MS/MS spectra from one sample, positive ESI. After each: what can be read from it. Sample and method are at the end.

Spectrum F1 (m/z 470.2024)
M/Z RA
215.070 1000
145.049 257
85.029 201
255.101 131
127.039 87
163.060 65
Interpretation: Likely formula C22H28O10 ([M+NH4]+, ion C22H32NO10+). Retention time: 4.8 min.
Peak assignments: 85.029 = C4H5O2+; 127.039 = C6H7O3+; 145.049 = C6H9O4+; 163.060 = C6H11O5+; 215.070 = C13H11O3+; 255.101 = C16H15O3+

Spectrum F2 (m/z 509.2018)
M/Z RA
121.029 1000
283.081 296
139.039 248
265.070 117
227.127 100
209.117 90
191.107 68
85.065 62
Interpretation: Likely formula C25H32O11 ([M+H]+, ion C25H33O11+). Class: Fatty Acyls. Retention time: 5.0 min.
Peak assignments: 85.065 = C5H9O+; 121.029 = C7H5O2+; 139.039 = C7H7O3+; 191.107 = C12H15O2+; 209.117 = C12H17O3+; 227.127 = C12H19O4+; 265.070 = C13H13O6+; 283.081 = C13H15O7+
Possible structures for C25H32O11 [M+H]+ (probability): 0.17 O=C(O)CC1CCC(=O)C1CC=CCCOC1OC(COC(=O)c2ccc(O)cc2)C(O)C(O)C1O (in silico); 0.83 none of these

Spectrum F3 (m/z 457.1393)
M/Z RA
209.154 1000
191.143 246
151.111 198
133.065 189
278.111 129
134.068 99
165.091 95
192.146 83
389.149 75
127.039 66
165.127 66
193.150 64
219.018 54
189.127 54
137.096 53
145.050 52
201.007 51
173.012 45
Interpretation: Formula candidates: C18H25N4O8S+ (96% of fragment height). Low-mass fragments fit 137.096 C9H13O+, 127.039 C6H7O3+. Retention time: 5.1 min.

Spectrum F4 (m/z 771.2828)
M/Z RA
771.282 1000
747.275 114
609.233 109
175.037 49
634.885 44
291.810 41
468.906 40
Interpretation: Tentative composition C37H48NaO16+. This scan alone may not settle the call. Retention time: 4.8 min.

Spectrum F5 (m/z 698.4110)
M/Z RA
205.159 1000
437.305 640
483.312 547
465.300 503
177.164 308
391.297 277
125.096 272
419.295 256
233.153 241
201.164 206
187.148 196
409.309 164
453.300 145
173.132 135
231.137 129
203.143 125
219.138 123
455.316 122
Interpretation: [M+NH4]+ of C36H56O12; a weak lead is CC1(C)CCC2(C(=O)OC3OC(CO)C(O)C(O)C3O)CCC3(C)C(=CCC4C5(C)CC(O)C(O)C(C)(OC=O)C5CCC43C)C2C1O or something close to it. Class: Prenol lipids. Retention time: 5.1 min.
Peak assignments: 125.096 = C8H13O+; 173.132 = C13H17+; 177.164 = C13H21+; 187.148 = C14H19+; 201.164 = C15H21+; 203.143 = C14H19O+; 205.159 = C14H21O+; 219.138 = C14H19O2+; 231.137 = C15H19O2+; 233.153 = C15H21O2+; 409.309 = C28H41O2+; 455.316 = C29H43O4+

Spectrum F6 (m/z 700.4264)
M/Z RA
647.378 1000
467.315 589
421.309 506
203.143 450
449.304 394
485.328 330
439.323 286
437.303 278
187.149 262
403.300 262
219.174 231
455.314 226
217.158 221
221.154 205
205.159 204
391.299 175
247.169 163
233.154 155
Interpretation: Likely CC1(C)CCC2(C(=O)OC3OC(CO)C(O)C(O)C3O)CCC3(C)C(=CCC4C5(C)CC(O)C(O)C(C)(CO)C5C(O)CC43C)C2C1O or a close isomer (C36H58O12, [M+NH4]+). Class: Prenol lipids. Retention time: 4.8 min.
Peak assignments: 187.149 = C14H19+; 203.143 = C14H19O+; 205.159 = C14H21O+; 217.158 = C15H21O+; 219.174 = C15H23O+; 221.154 = C14H21O2+; 233.154 = C15H21O2+; 247.169 = C16H23O2+; 647.378 = C36H55O10+ loss of 2 H2O + NH3

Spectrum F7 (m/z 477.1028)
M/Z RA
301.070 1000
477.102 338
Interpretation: Tentative composition C22H21O12+. Class: Flavonoids. Retention time: 5.1 min.
Peak assignments: 301.070 = C16H13O6+ loss of C6H8O6; 477.102 = C22H21O12+ (precursor)
Possible structures for C22H20O12 [M+H]+ (probability): 0.30 Diosmetin 7-glucuronide, COc1ccc(-c2cc(=O)c3c(O)cc(OC4OC(C(=O)O)C(O)C(O)C4O)cc3o2)cc1O; 0.07 COc1cccc(O)c1-c1cc(=O)c2c(O)cc(OC3OC(C(=O)O)C(O)C(O)C3O)cc2o1; 0.06 6-O-Methylscutellarin, COc1c(OC2OC(C(=O)O)C(O)C(O)C2O)cc2oc(-c3ccc(O)cc3)cc(=O)c2c1O; 0.06 Chrysoeriol glucuronide, COc1cc(-c2cc(=O)c3c(O)cc(OC4OC(C(=O)O)C(O)C(O)C4O)cc3o2)ccc1O; 0.04 COc1ccc(-c2cc(=O)c3c(O)cc(O)cc3o2)cc1OC1OC(C(=O)O)C(O)C(O)C1O; 0.47 none of these

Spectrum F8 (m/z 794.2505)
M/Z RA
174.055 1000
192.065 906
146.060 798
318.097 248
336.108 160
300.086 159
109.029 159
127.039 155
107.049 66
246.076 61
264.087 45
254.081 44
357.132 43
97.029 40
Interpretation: Tentative composition C36H44NO19+. Retention time: 4.9 min.
Peak assignments: 97.029 = C5H5O2+; 107.049 = C7H7O+; 109.029 = C6H5O2+; 127.039 = C6H7O3+; 146.060 = C9H8NO+; 174.055 = C10H8NO2+; 192.065 = C10H10NO3+; 246.076 = C13H12NO4+; 254.081 = C15H12NO3+; 264.087 = C13H14NO5+; 300.086 = C16H14NO5+; 318.097 = C16H16NO6+; 336.108 = C16H18NO7+; 357.132 = C20H21O6+

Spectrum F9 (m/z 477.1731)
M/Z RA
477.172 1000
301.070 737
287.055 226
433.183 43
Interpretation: Tentative composition C24H29O10+. This scan alone may not settle the call. Retention time: 5.1 min.
Peak assignments: 287.055 = C15H11O6+ loss of C9H18O4; 301.070 = C16H13O6+ loss of C8H16O4; 433.183 = C23H29O8+ loss of CO2; 477.172 = C24H29O10+ (precursor)

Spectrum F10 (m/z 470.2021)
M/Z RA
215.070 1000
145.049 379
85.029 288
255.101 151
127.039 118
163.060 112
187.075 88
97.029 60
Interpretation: Likely formula C22H28O10 ([M+NH4]+, ion C22H32NO10+). Retention time: 5.1 min.
Peak assignments: 85.029 = C4H5O2+; 97.029 = C5H5O2+; 127.039 = C6H7O3+; 145.049 = C6H9O4+; 163.060 = C6H11O5+; 187.075 = C12H11O2+; 215.070 = C13H11O3+; 255.101 = C16H15O3+

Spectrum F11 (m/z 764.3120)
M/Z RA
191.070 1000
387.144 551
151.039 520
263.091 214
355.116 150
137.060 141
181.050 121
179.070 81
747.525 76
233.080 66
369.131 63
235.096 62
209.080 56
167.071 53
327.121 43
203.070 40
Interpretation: [M+NH4]+ of C37H46O16; a weak lead is COc1cc(C2OC(c3cc(OC)c(OC(CO)C(O)c4ccc(OC5OC(CO)C(O)C(O)C5O)c(OC)c4)c(OC)c3)C3COCC23)ccc1O or something close to it. Class: Lignan glycosides. Retention time: 5.0 min.
Peak assignments: 137.060 = C8H9O2+; 151.039 = C8H7O3+; 167.071 = C9H11O3+; 179.070 = C10H11O3+; 181.050 = C9H9O4+; 191.070 = C11H11O3+; 203.070 = C12H11O3+; 209.080 = C11H13O4+; 233.080 = C13H13O4+; 235.096 = C13H15O4+; 263.091 = C14H15O5+; 327.121 = C19H19O5+; 355.116 = C20H19O6+; 387.144 = C21H23O7+

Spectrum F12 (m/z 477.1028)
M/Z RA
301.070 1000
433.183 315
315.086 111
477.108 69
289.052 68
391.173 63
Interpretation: Tentative composition C22H21O12+. Class: Flavonoids. Retention time: 5.1 min.
Peak assignments: 301.070 = C16H13O6+ loss of C6H8O6; 315.086 = C17H15O6+ loss of C5H6O6
Possible structures for C22H20O12 [M+H]+ (probability): 0.20 6-O-Methylscutellarin, COc1c(OC2OC(C(=O)O)C(O)C(O)C2O)cc2oc(-c3ccc(O)cc3)cc(=O)c2c1O; 0.05 Diosmetin 7-glucuronide, COc1ccc(-c2cc(=O)c3c(O)cc(OC4OC(C(=O)O)C(O)C(O)C4O)cc3o2)cc1O; 0.05 Chrysoeriol glucuronide, COc1cc(-c2cc(=O)c3c(O)cc(OC4OC(C(=O)O)C(O)C(O)C4O)cc3o2)ccc1O; 0.04 COc1ccc(-c2cc(=O)c3c(O)cc(O)cc3o2)cc1OC1OC(C(=O)O)C(O)C(O)C1O; 0.66 none of these

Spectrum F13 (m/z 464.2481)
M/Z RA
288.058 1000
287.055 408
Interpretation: Tentative composition C21H38NO10+. This scan alone may not settle the call. Much of the strong signal is not assigned to this ion. Retention time: 5.1 min.

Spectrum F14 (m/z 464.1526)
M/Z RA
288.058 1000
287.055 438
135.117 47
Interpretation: Formula candidates: C17H26N3O12+ (100% of fragment height). Retention time: 5.0 min.

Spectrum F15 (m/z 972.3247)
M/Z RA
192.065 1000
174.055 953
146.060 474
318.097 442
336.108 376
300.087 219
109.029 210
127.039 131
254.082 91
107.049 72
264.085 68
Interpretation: Low-mass fragments fit 127.039 C6H7O3+, 109.029 C6H5O2+, 107.049 C7H7O+. Retention time: 4.9 min.

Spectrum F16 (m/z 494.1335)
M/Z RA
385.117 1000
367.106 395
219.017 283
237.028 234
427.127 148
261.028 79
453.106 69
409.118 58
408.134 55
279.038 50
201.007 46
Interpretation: Formula candidates: C19H30NO10P2+ (95% of fragment height). Retention time: 4.8 min.

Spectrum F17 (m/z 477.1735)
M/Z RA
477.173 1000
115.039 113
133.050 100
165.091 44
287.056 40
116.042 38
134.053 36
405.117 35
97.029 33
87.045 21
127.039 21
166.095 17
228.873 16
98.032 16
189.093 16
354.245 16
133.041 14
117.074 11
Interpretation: Tentative composition C22H30NaO10+. Retention time: 4.9 min.
Peak assignments: 87.045 = C4H7O2+; 97.029 = C5H5O2+; 115.039 = C5H7O3+; 127.039 = C6H7O3+; 133.050 = C5H9O4+; 165.091 = C10H13O2+; 477.173 = C22H30NaO10+ (precursor)

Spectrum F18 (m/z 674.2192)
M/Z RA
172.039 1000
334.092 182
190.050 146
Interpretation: Formula candidates: C31H36N3O14+ (86% of fragment height). Retention time: 4.8 min.

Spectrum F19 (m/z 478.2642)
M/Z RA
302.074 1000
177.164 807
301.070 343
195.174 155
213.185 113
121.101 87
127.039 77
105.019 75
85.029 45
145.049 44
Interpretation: Composition C22H40NO10+; not identified further. This scan alone may not settle the call. Much of the strong signal is not assigned to this ion. Retention time: 5.0 min.

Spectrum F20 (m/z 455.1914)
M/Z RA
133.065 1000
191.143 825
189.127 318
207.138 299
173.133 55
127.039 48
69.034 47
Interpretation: Tentative composition C22H31O10+. Retention time: 5.1 min.
Peak assignments: 69.034 = C4H5O+; 127.039 = C6H7O3+; 133.065 = C9H9O+; 173.133 = C13H17+; 189.127 = C13H17O+; 191.143 = C13H19O+; 207.138 = C13H19O2+

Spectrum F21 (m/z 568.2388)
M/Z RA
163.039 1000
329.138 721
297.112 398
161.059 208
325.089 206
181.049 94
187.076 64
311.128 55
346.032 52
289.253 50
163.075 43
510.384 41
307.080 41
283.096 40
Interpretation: Likely formula C27H34O12 ([M+NH4]+, ion C27H38NO12+). Retention time: 5.0 min.
Peak assignments: 161.059 = C10H9O2+; 163.039 = C9H7O3+; 163.075 = C10H11O2+; 181.049 = C9H9O4+; 187.076 = C12H11O2+; 283.096 = C17H15O4+; 289.253 = C20H33O+; 297.112 = C18H17O4+; 307.080 = C15H15O7+; 311.128 = C19H19O4+; 329.138 = C19H21O5+
Possible structures for C27H34O12 [M+NH4]+ (probability): 0.20 O=C(O)CC1CCC(=O)C1CC=CCCOC1OC(COC(=O)C=Cc2ccc(O)c(O)c2)C(O)C(O)C1O; 0.80 none of these

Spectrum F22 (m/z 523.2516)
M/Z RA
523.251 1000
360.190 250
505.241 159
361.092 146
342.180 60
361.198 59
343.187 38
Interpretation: Tentative composition C25H40NaO10+. Another ion of the same compound would help confirm this. Retention time: 4.9 min.
Peak assignments: 342.180 = C19H27NaO4+•; 343.187 = C19H28NaO4+ loss of C6H12O6; 360.190 = C19H29NaO5+•; 361.198 = C19H30NaO5+ loss of C6H10O5; 505.241 = C25H38NaO9+ loss of H2O; 523.251 = C25H40NaO10+ (precursor)

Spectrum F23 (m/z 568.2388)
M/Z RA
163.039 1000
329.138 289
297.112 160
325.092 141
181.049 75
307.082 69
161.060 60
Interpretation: Likely formula C27H34O12 ([M+NH4]+, ion C27H38NO12+). Retention time: 4.9 min.
Peak assignments: 161.060 = C10H9O2+; 163.039 = C9H7O3+; 181.049 = C9H9O4+; 297.112 = C18H17O4+; 307.082 = C15H15O7+; 325.092 = C15H17O8+; 329.138 = C19H21O5+
Possible structures for C27H34O12 [M+NH4]+ (probability): 0.20 O=C(O)CC1CCC(=O)C1CC=CCCOC1OC(COC(=O)C=Cc2ccc(O)c(O)c2)C(O)C(O)C1O; 0.80 none of these

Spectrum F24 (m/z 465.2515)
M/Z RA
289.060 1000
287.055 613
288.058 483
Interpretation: Tentative composition C21H38NO10+. The selected precursor is its M+1 isotope peak. Retention time: 5.1 min.

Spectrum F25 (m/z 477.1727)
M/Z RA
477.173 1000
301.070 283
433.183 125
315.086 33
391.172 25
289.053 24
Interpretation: Composition C22H30NaO10+; not identified further. This scan alone may not settle the call. Retention time: 5.1 min.

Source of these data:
Organism or sample type: Satureja montana
Instrument: Orbitrap Fusion
Study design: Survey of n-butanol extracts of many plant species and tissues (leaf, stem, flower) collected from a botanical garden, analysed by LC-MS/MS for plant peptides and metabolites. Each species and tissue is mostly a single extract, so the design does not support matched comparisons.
Setting: botanical garden, adult live plants
Material: flower
Project: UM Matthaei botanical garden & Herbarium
